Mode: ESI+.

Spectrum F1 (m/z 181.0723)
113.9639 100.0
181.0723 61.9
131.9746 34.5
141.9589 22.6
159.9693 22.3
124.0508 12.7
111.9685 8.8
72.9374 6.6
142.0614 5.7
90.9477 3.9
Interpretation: Ion formula C7H9N4O2+; adduct and structure open. Some main peaks are unassigned, so the spectrum may be mixed. tR 1.0 min.

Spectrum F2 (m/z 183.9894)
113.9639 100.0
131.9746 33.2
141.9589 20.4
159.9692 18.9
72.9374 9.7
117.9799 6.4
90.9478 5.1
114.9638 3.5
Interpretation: Likely inorganic or metal-containing ion. Confidence 0.80. tR 0.9 min.

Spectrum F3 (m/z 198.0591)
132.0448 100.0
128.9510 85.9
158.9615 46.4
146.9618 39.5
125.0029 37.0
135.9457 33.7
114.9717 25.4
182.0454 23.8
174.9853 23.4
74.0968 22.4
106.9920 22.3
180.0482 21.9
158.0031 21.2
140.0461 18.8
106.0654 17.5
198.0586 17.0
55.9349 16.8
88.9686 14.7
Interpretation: Mass differences fit H2O to 180.0482. Low-mass fragments fit 106.0654 C7H8N+. tR 0.8 min.

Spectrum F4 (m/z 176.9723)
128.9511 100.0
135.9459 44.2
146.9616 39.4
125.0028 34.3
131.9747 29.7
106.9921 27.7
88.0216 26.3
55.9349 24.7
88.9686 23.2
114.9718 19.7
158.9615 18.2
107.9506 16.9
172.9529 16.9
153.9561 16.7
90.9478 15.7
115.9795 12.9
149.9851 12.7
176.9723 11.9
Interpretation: Likely inorganic or metal-containing ion. Confidence 0.80. tR 0.9 min.

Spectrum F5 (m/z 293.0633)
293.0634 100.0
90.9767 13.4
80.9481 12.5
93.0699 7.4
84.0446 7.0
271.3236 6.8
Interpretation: Ion formula C12H14NaO7+; adduct and structure open. This ion alone may not settle the call. tR 0.9 min.

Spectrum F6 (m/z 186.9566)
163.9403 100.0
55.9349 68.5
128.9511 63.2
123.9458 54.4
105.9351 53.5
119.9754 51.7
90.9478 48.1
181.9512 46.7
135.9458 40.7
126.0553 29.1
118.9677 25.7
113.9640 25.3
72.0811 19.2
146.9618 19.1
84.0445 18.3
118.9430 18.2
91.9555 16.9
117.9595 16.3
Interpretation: Likely inorganic or metal-containing ion. Confidence 0.80. tR 0.9 min.

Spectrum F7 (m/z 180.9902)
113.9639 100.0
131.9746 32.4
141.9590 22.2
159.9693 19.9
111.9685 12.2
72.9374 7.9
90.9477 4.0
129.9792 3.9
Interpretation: Likely inorganic or metal-containing ion. Confidence 0.80. tR 0.8 min.

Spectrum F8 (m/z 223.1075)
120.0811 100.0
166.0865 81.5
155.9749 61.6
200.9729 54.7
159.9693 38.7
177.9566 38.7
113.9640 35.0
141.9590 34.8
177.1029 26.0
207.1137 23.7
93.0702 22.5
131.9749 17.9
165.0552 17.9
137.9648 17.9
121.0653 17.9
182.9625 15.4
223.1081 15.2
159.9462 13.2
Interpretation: Likely Glycyl-phenylalanine, NCC(=O)NC(Cc1ccccc1)C(=O)O or a close isomer (C11H14N2O3, [M+H]+). tR 0.9 min.

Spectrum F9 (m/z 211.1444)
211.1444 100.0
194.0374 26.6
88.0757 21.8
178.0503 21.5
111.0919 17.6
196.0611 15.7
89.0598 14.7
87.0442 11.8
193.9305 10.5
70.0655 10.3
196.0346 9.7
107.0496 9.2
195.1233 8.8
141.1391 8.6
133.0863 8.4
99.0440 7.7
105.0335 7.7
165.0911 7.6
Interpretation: Ion formula probably C11H19N2O2+. This scan alone may not settle the call. Confidence 0.81. tR 1.0 min.
Peak formulas, by exact mass: 211.1444 C11H19N2O2+ (precursor); 165.0911 C10H13O2+ (loss of CH6N2); 141.1391 C8H17N2+ (loss of C3H2O2); 111.0919 C6H11N2+; 107.0496 C7H7O+; 105.0335 C7H5O+; 99.0440 C5H7O2+; 88.0757 C4H10NO+; 87.0442 C4H7O2+; 70.0655 C4H8N+

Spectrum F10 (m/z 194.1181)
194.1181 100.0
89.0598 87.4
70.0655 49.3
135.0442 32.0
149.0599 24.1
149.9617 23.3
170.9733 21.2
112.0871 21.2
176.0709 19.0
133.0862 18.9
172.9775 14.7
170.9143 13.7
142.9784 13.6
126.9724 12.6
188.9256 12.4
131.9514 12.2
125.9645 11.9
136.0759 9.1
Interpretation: Ion formula probably C11H16NO2+. This scan alone may not settle the call. Confidence 0.83. tR 0.8 min.
Peak formulas, by exact mass: 194.1181 C11H16NO2+ (precursor); 149.0599 C9H9O2+ (loss of C2H7N); 136.0759 C8H10NO+ (loss of C3H6O); 135.0442 C8H7O2+ (loss of C3H9N); 70.0655 C4H8N+

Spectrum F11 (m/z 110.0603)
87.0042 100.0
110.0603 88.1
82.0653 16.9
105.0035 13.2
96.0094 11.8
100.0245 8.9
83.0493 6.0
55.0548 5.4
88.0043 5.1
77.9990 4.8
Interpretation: Ion formula probably C6H8NO+. This scan alone may not settle the call. Some main peaks are unassigned, so the spectrum may be mixed. tR 0.8 min.

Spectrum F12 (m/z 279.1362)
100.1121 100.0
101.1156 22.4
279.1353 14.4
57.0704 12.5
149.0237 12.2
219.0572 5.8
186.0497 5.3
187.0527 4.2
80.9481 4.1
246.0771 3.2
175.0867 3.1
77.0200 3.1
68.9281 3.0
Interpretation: Low-mass fragments fit 100.1121 C6H14N+, 57.0704 C4H9+. tR 0.8 min.

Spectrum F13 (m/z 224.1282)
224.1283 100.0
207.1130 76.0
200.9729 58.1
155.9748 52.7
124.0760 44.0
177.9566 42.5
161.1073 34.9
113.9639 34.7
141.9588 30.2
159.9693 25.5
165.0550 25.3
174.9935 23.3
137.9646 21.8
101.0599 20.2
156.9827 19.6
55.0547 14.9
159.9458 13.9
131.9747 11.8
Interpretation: Ion formula C12H18NO3+; adduct and structure open. This scan alone may not settle the call. Some main peaks are unassigned, so the spectrum may be mixed. tR 1.0 min.

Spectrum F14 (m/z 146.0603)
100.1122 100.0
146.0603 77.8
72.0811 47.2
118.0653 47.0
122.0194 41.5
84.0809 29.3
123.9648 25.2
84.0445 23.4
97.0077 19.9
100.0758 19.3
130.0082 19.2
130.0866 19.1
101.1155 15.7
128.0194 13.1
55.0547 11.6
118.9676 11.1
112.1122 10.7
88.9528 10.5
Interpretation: Ion formula C9H8NO+; adduct and structure open. This scan alone may not settle the call. Some main peaks are unassigned, so the spectrum may be mixed. tR 1.0 min.

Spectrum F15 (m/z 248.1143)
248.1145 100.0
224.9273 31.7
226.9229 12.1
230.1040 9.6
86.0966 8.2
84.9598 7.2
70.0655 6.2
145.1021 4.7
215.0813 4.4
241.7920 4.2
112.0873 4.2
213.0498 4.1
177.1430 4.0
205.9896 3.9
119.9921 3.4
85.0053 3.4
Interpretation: Ion formula probably C11H14N5O2+. This scan alone may not settle the call. tR 0.9 min.

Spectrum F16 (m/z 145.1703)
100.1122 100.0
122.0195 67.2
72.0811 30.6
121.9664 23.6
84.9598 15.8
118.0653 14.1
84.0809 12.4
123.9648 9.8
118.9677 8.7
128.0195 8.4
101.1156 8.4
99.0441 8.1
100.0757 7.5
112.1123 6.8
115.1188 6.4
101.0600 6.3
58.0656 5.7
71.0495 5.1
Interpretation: Ion C8H21N2+, likely [M+H]+ of C8H20N2; structure open. tR 1.0 min.

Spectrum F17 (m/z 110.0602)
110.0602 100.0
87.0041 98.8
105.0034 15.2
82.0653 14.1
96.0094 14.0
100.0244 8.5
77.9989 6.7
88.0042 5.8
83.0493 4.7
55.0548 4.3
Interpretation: Ion formula C6H8NO+; adduct and structure open. This scan alone may not settle the call. Some main peaks are unassigned, so the spectrum may be mixed. tR 1.2 min.

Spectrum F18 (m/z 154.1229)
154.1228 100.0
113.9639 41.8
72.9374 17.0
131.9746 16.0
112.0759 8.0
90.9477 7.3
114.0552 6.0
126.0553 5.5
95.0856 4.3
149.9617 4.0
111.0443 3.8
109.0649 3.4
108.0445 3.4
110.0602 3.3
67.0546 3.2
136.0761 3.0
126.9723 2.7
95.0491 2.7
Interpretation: Ion formula probably C9H16NO+. This scan alone may not settle the call. tR 0.8 min.

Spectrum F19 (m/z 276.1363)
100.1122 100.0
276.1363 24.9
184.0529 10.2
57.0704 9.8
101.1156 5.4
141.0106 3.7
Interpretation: Tentative formulas, best first: C12H23NO4P+ 0.78. Under C12H23NO4P+: fragment formulas: 100.1122 C6H14N+, 57.0704 C4H9+. tR 0.8 min.

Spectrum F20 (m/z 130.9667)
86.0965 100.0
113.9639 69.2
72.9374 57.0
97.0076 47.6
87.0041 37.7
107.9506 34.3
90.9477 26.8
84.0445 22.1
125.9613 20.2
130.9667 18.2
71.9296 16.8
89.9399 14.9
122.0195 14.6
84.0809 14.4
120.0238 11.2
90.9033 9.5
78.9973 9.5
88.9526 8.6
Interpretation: Probably not a sample metabolite as such: iron adduct ion, FeC2H5NO2+. Confidence 0.97. tR 1.1 min.

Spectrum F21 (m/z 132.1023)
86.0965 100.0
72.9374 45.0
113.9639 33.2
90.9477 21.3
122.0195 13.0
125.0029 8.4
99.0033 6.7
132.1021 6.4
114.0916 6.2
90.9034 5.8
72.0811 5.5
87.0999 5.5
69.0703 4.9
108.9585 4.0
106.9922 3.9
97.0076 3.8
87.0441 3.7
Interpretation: Ion C6H14NO2+, likely [M+H]+ of C6H13NO2; structure open. Some main peaks are unassigned, so the spectrum may be mixed. tR 1.1 min.

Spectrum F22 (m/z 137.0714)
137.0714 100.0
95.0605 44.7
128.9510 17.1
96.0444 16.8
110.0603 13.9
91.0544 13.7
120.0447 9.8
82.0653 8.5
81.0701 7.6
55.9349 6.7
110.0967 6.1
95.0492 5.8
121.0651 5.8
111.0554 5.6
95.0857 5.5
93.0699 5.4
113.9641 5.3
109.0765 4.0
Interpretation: Ion formula probably C7H9N2O+. This scan alone may not settle the call. Confidence 0.89. tR 0.9 min.
Peak formulas, by exact mass: 137.0714 C7H9N2O+ (precursor); 120.0447 C7H6NO+ (loss of NH3); 111.0554 C5H7N2O+ (loss of C2H2); 110.0603 C6H8NO+ (loss of HCN); 109.0765 C6H9N2+ (loss of CO); 96.0444 C5H6NO+ (loss of C2H3N); 95.0605 C5H7N2+ (loss of C2H2O); 95.0492 C6H7O+ (loss of CH2N2); 82.0653 C5H8N+ (loss of C2HNO); 81.0701 C6H9+ (loss of CN2O)

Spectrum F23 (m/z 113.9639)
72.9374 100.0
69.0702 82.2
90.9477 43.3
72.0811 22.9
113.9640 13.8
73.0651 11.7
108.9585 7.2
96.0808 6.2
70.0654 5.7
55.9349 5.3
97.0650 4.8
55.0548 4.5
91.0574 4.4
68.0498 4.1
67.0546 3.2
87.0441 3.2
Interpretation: Probably not a sample metabolite as such: iron adduct ion, FeC2H4NO+. This scan alone may not settle the call. Confidence 0.95. tR 0.8 min.

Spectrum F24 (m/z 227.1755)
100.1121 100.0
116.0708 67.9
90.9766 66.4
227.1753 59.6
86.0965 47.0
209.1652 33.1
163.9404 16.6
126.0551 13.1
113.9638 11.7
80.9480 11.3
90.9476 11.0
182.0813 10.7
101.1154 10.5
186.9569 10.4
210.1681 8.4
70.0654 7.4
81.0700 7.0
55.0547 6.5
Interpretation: Ion formula probably C12H23N2O2+. Confidence 0.81. tR 1.2 min.
Possible structures for C12H22N2O2 [M+H]+ (probability): 1,8-diazacyclotetradecane-2,7-dione, O=C1CCCCC(=O)NCCCCCCN1 0.22; other 0.78
Peak formulas, by exact mass: 227.1753 C12H23N2O2+ (precursor); 209.1652 C12H21N2O+ (loss of H2O); 126.0551 C6H8NO2+; 116.0708 C5H10NO2+; 100.1121 C6H14N+; 86.0965 C5H12N+; 81.0700 C6H9+; 70.0654 C4H8N+; 55.0547 C4H7+

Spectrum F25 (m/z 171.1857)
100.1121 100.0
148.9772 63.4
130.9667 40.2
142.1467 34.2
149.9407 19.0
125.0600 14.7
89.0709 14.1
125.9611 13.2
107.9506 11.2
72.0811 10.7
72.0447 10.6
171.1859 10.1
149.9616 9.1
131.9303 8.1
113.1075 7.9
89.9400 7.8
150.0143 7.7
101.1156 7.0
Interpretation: Ion formula C10H23N2+; adduct and structure open. This scan alone may not settle the call. Some main peaks are unassigned, so the spectrum may be mixed. tR 1.2 min.

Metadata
Organism: Homo sapiens
Acquired on: Q Exactive
Preparation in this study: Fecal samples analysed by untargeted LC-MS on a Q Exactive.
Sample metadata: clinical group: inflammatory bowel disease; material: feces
Project: IBD Stool Samples Metabolomics
